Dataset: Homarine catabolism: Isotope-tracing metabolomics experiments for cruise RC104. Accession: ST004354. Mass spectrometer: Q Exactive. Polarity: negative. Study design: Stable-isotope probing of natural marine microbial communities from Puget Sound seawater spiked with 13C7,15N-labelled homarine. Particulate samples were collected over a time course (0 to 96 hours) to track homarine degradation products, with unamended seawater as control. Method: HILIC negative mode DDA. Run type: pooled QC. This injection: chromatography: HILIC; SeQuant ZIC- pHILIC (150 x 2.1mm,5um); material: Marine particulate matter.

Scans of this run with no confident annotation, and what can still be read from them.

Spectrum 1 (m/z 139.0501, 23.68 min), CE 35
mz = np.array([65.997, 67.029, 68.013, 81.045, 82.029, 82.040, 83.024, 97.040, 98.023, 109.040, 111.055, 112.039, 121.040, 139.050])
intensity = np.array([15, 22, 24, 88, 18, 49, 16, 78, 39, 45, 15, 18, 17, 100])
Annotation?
Losses from the precursor: H2O to 121.040, HCN to 112.039, CH2O to 109.040, C2H2O to 97.040. No formula scored well. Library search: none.

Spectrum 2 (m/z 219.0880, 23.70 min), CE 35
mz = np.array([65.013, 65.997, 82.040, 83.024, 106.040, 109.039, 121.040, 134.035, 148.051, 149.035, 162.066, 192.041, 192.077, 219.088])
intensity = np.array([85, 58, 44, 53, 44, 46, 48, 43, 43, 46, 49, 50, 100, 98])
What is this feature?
Losses from the precursor: HCN to 192.077. No formula scored well. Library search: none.

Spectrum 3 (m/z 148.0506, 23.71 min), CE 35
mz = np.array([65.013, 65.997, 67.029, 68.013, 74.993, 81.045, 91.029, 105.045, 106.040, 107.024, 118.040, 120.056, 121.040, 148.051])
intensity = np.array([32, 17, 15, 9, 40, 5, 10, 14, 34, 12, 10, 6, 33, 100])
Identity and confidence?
Losses from the precursor: HCN to 121.040, CH2O to 118.040, C2H2O to 106.040, HNCO to 105.045. No formula scored well. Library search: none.

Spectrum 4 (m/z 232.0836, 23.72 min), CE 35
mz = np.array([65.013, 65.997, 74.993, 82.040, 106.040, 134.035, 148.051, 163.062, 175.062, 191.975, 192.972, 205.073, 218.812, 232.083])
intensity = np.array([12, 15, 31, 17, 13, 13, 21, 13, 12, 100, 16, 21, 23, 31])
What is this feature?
Losses from the precursor: HCN to 205.073. Low-mass fragments fit 163.062 C6H11O5-. No formula scored well. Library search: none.

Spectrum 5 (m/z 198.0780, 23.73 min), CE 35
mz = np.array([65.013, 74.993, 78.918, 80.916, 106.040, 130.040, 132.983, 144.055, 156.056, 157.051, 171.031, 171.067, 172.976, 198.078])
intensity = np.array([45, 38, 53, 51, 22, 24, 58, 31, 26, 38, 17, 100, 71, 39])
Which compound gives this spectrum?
Losses from the precursor: HCN to 171.067. Low-mass fragments fit 171.067 C8H11O4-, 157.051 C7H9O4-. No formula scored well. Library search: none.

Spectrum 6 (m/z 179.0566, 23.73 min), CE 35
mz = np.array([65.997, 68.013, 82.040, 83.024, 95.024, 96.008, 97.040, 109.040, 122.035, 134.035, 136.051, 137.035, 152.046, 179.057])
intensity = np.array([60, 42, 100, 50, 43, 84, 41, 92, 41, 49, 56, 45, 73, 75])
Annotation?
Losses from the precursor: HCN to 152.046, HNCO to 136.051, CH3NO to 134.035. No formula scored well. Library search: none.

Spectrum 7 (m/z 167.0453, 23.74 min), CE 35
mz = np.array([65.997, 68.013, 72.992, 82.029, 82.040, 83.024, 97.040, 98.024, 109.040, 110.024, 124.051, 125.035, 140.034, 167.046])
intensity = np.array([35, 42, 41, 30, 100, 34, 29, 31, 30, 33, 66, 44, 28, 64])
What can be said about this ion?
Losses from the precursor: C2H2O to 125.035. No formula scored well. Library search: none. The spectrum may be mixed.

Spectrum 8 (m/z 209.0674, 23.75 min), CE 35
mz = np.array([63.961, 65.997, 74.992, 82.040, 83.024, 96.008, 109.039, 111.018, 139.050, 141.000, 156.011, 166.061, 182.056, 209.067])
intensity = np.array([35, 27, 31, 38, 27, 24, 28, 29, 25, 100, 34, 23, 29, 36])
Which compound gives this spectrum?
Losses from the precursor: HCN to 182.056, HNCO to 166.061. No formula scored well. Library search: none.
